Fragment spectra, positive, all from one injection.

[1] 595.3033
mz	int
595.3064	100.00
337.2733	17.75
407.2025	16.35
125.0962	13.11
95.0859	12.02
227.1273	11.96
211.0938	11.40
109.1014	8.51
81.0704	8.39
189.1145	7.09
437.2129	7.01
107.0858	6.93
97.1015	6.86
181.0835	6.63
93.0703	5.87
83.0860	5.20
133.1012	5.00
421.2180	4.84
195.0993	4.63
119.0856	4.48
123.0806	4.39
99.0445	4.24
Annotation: Fragments with one fitting formula: 109.1014 C8H13+, 107.0858 C8H11+, 97.1015 C7H13+, 95.0859 C7H11+, 81.0704 C6H9+. Formula: undetermined. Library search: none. tR 299 s.

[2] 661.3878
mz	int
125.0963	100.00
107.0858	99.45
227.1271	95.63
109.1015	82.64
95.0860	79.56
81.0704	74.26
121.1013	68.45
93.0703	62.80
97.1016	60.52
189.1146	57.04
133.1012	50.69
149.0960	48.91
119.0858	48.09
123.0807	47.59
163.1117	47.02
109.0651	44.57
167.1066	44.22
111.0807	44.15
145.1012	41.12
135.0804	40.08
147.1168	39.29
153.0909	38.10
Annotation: Tentative composition C32H57N2O12+. This ion alone may not settle the call. Confidence 0.53. tR 302 s.

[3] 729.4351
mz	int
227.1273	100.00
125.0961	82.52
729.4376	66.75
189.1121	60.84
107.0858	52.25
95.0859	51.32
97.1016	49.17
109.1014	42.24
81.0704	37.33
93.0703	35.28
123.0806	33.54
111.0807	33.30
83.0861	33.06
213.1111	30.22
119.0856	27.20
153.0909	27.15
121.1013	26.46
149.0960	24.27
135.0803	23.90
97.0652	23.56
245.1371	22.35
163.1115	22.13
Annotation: Fragments with one fitting formula: 109.1014 C8H13+, 107.0858 C8H11+, 97.1016 C7H13+, 95.0859 C7H11+, 81.0704 C6H9+. Ranked ion formulas (unconfirmed): C45H61O8+, score 0.45. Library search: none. tR 308 s.

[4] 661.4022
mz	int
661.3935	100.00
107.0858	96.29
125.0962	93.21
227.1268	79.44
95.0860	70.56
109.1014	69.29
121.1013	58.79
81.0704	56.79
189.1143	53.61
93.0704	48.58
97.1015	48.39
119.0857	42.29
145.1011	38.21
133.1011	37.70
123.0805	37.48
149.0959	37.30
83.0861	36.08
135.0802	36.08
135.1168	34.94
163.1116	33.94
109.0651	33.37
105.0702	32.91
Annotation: Fragments with one fitting formula: 109.1014 C8H13+, 107.0858 C8H11+, 95.0860 C7H11+, 93.0704 C7H9+, 81.0704 C6H9+. Formula: undetermined. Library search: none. tR 309 s.

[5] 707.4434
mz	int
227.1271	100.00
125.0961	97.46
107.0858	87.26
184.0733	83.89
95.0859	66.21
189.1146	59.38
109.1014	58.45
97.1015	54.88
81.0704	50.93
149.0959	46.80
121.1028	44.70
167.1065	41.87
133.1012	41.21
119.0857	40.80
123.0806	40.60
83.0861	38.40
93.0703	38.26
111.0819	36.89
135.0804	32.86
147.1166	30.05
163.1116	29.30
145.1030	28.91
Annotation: Fragments with one fitting formula: 109.1014 C8H13+, 107.0858 C8H11+, 97.1015 C7H13+, 95.0859 C7H11+, 81.0704 C6H9+. Formula: undetermined. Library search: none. tR 306 s.

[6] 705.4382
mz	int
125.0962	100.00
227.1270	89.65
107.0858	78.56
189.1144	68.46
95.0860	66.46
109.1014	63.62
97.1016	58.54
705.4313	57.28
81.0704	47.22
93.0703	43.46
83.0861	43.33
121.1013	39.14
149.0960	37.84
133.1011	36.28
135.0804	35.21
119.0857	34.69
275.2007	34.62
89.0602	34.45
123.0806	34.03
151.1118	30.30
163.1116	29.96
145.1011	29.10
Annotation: Fragments with one fitting formula: 109.1014 C8H13+, 107.0858 C8H11+, 97.1016 C7H13+, 95.0860 C7H11+, 81.0704 C6H9+. Formula: undetermined. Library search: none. tR 310 s.

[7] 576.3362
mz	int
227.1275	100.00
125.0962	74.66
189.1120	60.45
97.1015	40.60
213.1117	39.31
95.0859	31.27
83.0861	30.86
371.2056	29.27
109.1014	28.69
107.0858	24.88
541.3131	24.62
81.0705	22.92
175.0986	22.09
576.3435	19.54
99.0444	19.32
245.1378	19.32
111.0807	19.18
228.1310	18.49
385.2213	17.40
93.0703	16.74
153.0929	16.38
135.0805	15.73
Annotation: Fragments with one fitting formula: 109.1014 C8H13+, 107.0858 C8H11+, 97.1015 C7H13+, 95.0859 C7H11+, 83.0861 C6H11+. Ranked ion formulas (unconfirmed): C28H50NO11+, score 0.56. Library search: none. tR 294 s.

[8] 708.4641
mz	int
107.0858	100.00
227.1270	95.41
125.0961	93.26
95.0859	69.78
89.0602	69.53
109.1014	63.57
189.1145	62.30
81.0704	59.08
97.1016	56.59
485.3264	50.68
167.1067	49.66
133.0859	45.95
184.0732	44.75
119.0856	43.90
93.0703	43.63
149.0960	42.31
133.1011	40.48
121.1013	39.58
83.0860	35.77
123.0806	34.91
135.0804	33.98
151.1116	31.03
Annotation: Fragments with one fitting formula: 109.1014 C8H13+, 107.0858 C8H11+, 95.0859 C7H11+, 89.0602 C4H9O2+, 81.0704 C6H9+. Formula: undetermined. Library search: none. tR 312 s.

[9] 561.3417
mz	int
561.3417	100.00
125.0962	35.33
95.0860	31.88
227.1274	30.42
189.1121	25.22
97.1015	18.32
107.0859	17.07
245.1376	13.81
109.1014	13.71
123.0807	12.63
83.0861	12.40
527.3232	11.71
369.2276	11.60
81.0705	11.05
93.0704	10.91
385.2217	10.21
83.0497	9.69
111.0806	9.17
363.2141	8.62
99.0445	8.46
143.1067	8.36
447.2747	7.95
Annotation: Fragments with one fitting formula: 109.1014 C8H13+, 107.0859 C8H11+, 97.1015 C7H13+, 95.0860 C7H11+, 83.0861 C6H11+. Ranked ion formulas (unconfirmed): C32H49O8+, score 0.84. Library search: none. tR 289 s.

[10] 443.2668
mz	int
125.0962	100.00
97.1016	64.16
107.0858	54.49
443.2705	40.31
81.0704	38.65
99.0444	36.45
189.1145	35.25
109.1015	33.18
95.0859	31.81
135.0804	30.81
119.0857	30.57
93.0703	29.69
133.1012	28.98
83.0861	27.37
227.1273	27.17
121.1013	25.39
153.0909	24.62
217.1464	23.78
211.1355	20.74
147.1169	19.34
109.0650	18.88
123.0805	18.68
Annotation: Fragments with one fitting formula: 109.1015 C8H13+, 107.0858 C8H11+, 99.0444 C5H7O2+, 97.1016 C7H13+, 81.0704 C6H9+. Formula: undetermined. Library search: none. tR 293 s.

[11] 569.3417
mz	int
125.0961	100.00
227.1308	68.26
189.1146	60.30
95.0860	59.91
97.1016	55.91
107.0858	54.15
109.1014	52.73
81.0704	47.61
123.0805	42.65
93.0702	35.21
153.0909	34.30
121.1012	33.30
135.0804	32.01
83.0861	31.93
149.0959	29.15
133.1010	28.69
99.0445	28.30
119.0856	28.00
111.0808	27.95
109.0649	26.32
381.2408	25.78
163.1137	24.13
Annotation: Fragments with one fitting formula: 109.1014 C8H13+, 107.0858 C8H11+, 97.1016 C7H13+, 95.0860 C7H11+, 81.0704 C6H9+. Ranked ion formulas (unconfirmed): C29H49N2O9+, score 0.56. The first would be C29H48N2O9 as [M+H]+. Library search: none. tR 298 s.

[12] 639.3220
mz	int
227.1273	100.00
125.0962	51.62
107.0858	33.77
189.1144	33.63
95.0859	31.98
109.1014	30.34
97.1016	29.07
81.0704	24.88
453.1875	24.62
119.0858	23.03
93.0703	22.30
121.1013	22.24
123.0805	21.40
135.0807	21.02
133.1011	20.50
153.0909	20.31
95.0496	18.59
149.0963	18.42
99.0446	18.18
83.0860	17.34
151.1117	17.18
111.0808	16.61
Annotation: Fragments with one fitting formula: 109.1014 C8H13+, 107.0858 C8H11+, 97.1016 C7H13+, 95.0859 C7H11+, 81.0704 C6H9+. Formula: undetermined. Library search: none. tR 293 s.

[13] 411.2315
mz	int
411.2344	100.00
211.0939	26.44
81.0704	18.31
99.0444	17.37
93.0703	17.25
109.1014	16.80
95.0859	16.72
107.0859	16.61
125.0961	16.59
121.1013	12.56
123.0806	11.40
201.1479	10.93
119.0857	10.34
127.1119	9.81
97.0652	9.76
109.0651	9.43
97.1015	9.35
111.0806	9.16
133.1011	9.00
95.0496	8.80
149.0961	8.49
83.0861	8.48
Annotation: Fragments with one fitting formula: 109.1014 C8H13+, 99.0444 C5H7O2+, 95.0859 C7H11+, 93.0703 C7H9+, 81.0704 C6H9+. Formula: undetermined. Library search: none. tR 302 s.

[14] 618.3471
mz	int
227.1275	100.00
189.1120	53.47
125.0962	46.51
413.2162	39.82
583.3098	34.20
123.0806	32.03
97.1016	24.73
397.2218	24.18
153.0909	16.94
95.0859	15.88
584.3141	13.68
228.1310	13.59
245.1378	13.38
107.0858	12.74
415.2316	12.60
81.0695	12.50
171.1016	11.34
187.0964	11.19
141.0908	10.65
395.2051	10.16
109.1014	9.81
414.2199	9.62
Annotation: Precursor loses H2O + NH3 to 583.3098. Tentative composition C30H52NO12+. This ion alone may not settle the call. Confidence 0.57. tR 290 s.

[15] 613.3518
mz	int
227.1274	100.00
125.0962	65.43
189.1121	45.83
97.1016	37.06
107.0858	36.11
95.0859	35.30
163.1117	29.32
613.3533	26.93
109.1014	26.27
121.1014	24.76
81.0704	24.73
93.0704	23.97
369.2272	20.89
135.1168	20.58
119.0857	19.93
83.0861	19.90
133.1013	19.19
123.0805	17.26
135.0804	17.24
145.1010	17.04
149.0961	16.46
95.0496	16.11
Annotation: Fragments with one fitting formula: 109.1014 C8H13+, 107.0858 C8H11+, 97.1016 C7H13+, 95.0859 C7H11+, 81.0704 C6H9+. Ranked ion formulas (unconfirmed): C39H49O6+, score 0.43. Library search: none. tR 304 s.

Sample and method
Source given for the study: drinking fountain
MS platform: Q Exactive
Preparation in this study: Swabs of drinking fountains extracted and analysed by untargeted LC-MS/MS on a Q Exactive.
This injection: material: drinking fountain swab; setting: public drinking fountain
Title: Wide MS Course Human Habitat Group 5
Keywords: Metabolomics, Meta-metabolimcs
